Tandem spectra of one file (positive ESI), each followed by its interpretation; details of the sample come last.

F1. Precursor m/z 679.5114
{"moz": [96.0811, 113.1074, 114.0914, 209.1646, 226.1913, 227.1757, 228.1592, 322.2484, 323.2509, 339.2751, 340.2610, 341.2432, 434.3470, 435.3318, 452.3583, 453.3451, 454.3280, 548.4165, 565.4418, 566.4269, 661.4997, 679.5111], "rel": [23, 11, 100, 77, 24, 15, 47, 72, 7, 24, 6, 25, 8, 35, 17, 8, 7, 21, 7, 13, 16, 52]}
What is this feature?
By mass alone: 114.0914 C6H12NO+, 113.1074 C6H13N2+, 96.0811 C6H10N+. Eluted at 141 s.

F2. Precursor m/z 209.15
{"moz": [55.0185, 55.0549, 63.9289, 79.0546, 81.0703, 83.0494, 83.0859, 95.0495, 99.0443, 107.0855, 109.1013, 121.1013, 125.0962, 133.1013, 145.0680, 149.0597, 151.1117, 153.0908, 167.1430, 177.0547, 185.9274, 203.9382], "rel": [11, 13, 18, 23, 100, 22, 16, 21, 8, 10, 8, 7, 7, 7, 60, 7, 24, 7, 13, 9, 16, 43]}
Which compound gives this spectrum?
By mass alone: 83.0859 C6H11+. Eluted at 141 s.

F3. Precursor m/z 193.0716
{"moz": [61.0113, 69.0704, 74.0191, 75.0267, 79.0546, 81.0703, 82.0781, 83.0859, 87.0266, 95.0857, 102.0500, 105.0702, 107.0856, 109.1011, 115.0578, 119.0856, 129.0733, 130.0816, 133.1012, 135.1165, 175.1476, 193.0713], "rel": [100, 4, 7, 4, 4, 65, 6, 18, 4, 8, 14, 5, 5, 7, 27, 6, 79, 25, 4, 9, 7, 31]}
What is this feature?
By mass alone: 119.0856 C9H11+. Eluted at 141 s.

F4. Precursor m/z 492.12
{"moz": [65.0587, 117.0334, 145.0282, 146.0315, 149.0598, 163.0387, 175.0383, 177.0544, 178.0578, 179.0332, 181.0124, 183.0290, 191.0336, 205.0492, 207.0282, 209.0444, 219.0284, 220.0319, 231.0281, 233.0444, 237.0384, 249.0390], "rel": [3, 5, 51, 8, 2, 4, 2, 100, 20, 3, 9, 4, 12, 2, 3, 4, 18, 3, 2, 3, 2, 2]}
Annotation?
Tentative composition C23H23O12+. What was isolated is the M+1 isotope of that ion. Eluted at 141 s.

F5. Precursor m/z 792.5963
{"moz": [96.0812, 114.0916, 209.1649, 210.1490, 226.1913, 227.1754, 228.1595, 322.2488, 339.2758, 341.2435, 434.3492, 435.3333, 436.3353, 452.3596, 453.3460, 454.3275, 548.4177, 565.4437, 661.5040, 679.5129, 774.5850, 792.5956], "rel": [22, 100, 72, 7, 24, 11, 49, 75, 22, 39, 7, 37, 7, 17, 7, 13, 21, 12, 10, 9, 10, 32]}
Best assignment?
By mass alone: 114.0916 C6H12NO+, 96.0812 C6H10N+. Eluted at 143 s.

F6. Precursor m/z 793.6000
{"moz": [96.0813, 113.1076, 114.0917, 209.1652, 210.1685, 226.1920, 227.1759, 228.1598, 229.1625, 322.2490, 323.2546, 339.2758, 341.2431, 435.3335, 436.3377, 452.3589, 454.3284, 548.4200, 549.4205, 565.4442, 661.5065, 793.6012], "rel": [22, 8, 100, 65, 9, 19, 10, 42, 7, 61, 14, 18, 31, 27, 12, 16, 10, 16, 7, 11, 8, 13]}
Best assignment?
By mass alone: 114.0917 C6H12NO+, 113.1076 C6H13N2+, 96.0813 C6H10N+. Eluted at 144 s.

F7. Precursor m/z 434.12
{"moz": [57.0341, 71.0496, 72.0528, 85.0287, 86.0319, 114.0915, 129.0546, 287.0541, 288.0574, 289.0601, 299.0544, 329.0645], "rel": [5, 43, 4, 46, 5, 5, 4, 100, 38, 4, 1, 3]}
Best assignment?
By mass alone: 85.0287 C4H5O2+, 71.0496 C4H7O+. Eluted at 145 s.

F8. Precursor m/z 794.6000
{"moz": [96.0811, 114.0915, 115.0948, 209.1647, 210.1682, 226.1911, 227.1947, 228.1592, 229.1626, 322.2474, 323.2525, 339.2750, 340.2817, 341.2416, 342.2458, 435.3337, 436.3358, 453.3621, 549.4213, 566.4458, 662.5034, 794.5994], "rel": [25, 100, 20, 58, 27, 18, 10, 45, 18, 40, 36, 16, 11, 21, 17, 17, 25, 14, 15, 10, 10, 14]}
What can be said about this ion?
By mass alone: 114.0915 C6H12NO+, 96.0811 C6H10N+. Eluted at 145 s.

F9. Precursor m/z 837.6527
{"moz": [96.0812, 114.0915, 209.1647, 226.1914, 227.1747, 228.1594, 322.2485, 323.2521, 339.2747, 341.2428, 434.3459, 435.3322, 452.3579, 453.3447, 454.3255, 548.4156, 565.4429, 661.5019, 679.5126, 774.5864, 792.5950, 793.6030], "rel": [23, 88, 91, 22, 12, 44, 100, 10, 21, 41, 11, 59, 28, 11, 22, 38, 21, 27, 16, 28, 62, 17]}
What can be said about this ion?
By mass alone: 114.0915 C6H12NO+, 96.0812 C6H10N+. Eluted at 145 s.

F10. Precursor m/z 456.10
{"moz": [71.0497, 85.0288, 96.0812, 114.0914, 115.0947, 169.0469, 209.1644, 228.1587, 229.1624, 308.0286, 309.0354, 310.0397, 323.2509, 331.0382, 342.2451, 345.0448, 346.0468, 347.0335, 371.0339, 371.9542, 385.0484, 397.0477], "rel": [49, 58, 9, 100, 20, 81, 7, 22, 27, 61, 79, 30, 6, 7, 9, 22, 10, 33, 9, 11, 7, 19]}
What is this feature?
By mass alone: 114.0914 C6H12NO+, 96.0812 C6H10N+, 85.0288 C4H5O2+, 71.0497 C4H7O+. Eluted at 146 s.

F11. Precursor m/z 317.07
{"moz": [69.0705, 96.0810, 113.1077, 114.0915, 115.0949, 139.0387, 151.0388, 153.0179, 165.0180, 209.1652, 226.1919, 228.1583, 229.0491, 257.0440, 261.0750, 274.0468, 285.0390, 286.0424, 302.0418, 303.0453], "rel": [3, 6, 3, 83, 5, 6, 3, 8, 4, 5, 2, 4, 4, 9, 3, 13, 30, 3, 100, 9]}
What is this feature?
By mass alone: 139.0387 C7H7O3+, 114.0915 C6H12NO+, 96.0810 C6H10N+. Eluted at 147 s.

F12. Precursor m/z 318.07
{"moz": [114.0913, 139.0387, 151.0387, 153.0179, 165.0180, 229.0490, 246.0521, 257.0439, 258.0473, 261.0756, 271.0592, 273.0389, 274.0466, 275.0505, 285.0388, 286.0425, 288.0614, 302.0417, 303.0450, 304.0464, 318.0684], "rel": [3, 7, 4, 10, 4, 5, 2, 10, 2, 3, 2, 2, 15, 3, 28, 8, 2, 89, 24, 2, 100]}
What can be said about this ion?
Tentative composition C16H13O7+. What was isolated is the M+1 isotope of that ion. Eluted at 148 s.

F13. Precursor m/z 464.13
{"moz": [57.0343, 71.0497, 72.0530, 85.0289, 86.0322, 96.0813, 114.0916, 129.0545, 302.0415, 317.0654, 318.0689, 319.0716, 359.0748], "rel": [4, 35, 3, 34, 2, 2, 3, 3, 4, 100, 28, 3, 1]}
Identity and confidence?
By mass alone: 85.0289 C4H5O2+, 71.0497 C4H7O+. Eluted at 148 s.

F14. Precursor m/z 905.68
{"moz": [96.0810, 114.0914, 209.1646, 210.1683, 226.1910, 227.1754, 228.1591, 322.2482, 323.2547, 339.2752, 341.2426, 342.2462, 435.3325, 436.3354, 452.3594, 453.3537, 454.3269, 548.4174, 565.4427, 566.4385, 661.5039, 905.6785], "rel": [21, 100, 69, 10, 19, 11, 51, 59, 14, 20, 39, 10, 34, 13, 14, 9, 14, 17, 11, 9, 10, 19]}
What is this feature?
By mass alone: 114.0914 C6H12NO+, 96.0810 C6H10N+. Eluted at 151 s.

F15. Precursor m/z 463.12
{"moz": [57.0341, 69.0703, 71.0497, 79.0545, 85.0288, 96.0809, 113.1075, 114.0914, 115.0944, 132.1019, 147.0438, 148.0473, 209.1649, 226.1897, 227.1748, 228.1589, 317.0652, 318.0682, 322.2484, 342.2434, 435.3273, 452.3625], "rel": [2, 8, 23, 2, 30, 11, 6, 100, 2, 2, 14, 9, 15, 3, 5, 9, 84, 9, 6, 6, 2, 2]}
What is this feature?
By mass alone: 114.0914 C6H12NO+, 113.1075 C6H13N2+, 96.0809 C6H10N+, 85.0288 C4H5O2+, 71.0497 C4H7O+, 69.0703 C5H9+. Eluted at 151 s.

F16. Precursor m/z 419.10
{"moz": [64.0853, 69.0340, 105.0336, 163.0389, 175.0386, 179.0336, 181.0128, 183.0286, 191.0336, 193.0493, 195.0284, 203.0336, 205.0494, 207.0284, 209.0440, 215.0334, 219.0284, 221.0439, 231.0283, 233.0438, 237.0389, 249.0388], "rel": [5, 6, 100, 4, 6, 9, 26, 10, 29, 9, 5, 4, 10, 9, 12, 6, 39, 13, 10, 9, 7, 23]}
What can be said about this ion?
By mass alone: 69.0340 C4H5O+. Eluted at 157 s.

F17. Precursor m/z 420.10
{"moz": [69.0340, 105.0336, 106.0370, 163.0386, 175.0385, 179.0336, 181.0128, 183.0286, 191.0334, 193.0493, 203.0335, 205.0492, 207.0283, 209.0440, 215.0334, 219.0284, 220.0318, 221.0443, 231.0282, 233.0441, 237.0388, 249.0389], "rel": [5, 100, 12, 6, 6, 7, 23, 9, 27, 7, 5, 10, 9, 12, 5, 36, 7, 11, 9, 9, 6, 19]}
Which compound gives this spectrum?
Tentative composition C20H19O10+. What was isolated is the M+1 isotope of that ion. Eluted at 157 s.

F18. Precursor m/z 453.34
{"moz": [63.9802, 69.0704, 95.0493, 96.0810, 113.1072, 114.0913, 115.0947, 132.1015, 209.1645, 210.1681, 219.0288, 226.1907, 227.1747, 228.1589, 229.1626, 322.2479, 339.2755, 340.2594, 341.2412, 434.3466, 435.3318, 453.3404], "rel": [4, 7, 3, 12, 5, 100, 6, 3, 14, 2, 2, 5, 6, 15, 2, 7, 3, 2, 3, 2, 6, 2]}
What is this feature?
By mass alone: 114.0913 C6H12NO+, 113.1072 C6H13N2+, 96.0810 C6H10N+, 69.0704 C5H9+. Eluted at 161 s.

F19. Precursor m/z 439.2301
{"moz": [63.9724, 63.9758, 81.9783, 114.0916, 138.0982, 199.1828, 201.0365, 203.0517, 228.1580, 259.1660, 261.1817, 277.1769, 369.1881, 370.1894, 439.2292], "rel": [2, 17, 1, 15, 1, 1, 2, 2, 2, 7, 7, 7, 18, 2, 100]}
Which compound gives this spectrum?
By mass alone: 114.0916 C6H12NO+. Eluted at 161 s.

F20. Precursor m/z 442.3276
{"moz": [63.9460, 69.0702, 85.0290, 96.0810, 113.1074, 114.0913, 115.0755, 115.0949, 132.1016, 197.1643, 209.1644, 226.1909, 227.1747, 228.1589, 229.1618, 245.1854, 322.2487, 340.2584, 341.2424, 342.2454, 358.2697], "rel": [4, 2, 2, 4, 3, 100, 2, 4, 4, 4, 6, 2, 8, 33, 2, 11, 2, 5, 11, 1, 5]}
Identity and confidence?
By mass alone: 114.0913 C6H12NO+. Eluted at 161 s.

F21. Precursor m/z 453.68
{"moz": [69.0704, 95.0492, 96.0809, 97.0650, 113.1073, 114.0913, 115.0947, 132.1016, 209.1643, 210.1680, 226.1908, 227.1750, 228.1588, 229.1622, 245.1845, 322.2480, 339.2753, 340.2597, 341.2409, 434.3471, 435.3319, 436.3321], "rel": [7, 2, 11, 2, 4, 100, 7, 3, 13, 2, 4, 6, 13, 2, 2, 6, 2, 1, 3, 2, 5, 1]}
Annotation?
By mass alone: 114.0913 C6H12NO+, 96.0809 C6H10N+, 69.0704 C5H9+. Eluted at 161 s.

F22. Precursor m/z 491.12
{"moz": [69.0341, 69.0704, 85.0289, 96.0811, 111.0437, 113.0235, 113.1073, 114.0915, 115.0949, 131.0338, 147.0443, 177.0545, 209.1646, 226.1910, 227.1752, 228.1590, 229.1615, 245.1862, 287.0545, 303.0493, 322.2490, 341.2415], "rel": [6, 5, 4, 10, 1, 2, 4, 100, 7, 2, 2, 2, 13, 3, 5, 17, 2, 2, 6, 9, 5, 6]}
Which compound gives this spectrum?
By mass alone: 114.0915 C6H12NO+, 96.0811 C6H10N+. Eluted at 161 s.

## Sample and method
Organism: Euphorbiaceae
MS platform: Q-Exactive Plus
Preparation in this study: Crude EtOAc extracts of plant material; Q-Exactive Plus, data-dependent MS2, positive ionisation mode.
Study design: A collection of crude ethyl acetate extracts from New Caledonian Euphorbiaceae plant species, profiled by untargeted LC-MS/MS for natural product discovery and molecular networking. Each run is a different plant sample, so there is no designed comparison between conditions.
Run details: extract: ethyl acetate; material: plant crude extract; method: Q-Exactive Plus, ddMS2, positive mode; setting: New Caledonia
Title: New Caledonian Euphorbiaceae part1
Keywords: euphorbiaceae, new-caledonia
